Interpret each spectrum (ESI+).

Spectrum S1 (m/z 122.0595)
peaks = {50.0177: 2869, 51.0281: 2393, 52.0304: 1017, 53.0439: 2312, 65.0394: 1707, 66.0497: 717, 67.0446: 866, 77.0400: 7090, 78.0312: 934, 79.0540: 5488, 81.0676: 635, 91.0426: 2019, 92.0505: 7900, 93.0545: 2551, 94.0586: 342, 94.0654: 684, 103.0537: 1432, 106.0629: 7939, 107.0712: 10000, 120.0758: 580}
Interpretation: Best ion formula, uncertain: C7H8NO+. This spectrum alone may not be enough to confirm it. Retention time: 36.2 min.

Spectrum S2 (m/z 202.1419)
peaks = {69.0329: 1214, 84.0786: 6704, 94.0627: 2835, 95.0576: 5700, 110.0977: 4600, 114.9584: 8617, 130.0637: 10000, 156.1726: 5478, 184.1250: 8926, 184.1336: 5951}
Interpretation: Best ion formula, uncertain: C10H20NO3+. This spectrum alone may not be enough to confirm it. Retention time: 36.2 min.

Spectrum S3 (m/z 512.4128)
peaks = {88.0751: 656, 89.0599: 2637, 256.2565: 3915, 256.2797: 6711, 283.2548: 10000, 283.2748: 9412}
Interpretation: Low-mass fragments fit 89.0599 C4H9O2+, 88.0751 C4H10NO+. Commonly read as 89.0599 (polyethylene glycol unit), though other structures fit. Retention time: 36.3 min.

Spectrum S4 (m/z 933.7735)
peaks = {261.2220: (641, "C18H29O+"), 337.2770: 486, 515.3996: 1201, 543.4785: (1233, "C36H63O3+"), 599.4764: 648, 599.5079: (4045, "C39H67O4+"), 600.4944: 324, 617.4930: 986, 879.7025: 5488, 879.7512: (10000, "C57H99O6+"), 879.7868: 1569, 897.7427: 2377, 897.7847: 396}
Interpretation: Best ion formula, uncertain: C57H105O9+. Retention time: 36.3 min.

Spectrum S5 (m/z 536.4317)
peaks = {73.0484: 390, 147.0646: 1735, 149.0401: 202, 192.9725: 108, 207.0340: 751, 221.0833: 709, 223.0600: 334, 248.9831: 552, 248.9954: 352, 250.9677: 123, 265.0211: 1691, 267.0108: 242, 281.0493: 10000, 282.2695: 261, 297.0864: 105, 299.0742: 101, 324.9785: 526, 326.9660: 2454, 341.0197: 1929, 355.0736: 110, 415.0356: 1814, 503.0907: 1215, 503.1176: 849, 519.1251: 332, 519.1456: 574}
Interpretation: Reads as siloxane background ion. Retention time: 36.3 min.

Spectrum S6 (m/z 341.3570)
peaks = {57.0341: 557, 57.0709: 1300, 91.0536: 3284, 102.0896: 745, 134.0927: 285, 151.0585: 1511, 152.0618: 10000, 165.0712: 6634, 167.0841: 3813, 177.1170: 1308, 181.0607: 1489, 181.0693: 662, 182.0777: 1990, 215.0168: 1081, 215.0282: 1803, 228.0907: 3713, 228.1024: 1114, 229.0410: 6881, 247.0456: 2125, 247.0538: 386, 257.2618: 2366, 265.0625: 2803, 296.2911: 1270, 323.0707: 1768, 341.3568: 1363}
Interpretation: Low-mass fragments fit 57.0709 C4H9+, 57.0341 C3H5O+. Retention time: 36.3 min.

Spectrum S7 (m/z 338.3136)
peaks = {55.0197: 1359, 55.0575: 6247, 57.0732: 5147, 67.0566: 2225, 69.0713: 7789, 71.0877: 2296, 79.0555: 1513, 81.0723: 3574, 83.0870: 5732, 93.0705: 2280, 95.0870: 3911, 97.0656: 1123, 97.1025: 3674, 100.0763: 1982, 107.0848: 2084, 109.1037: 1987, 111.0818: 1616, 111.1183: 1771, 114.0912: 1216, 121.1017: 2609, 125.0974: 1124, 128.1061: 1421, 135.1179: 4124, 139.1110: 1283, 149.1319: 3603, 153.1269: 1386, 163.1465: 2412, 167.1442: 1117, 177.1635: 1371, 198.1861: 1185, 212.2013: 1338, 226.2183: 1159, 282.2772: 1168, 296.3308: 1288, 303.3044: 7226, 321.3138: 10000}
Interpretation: Low-mass fragments fit 135.1179 C10H15+, 125.0974 C8H13O+, 121.1017 C9H13+, 100.0763 C5H10NO+, 97.0656 C6H9O+, 93.0705 C7H9+, 79.0555 C6H7+. Retention time: 36.4 min.

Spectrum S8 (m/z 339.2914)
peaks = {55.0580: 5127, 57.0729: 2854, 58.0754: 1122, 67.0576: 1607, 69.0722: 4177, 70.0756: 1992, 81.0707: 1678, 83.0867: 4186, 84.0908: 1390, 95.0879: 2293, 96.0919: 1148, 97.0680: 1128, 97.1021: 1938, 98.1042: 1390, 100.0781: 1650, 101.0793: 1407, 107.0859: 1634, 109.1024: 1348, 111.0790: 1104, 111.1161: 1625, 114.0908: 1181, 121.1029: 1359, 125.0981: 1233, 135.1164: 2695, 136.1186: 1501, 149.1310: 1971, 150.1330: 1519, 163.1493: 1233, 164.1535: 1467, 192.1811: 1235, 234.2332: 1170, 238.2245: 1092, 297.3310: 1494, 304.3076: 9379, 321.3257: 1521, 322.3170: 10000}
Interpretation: Low-mass fragments fit 163.1493 C12H19+, 135.1164 C10H15+, 111.1161 C8H15+, 109.1024 C8H13+, 107.0859 C8H11+, 97.1021 C7H13+, 83.0867 C6H11+, 81.0707 C6H9+. Retention time: 36.4 min.

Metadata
Source given for the study: vinegar
Instrument: Agilent 5977B,  TripleTOF5600
Material: commercial vinegar
Data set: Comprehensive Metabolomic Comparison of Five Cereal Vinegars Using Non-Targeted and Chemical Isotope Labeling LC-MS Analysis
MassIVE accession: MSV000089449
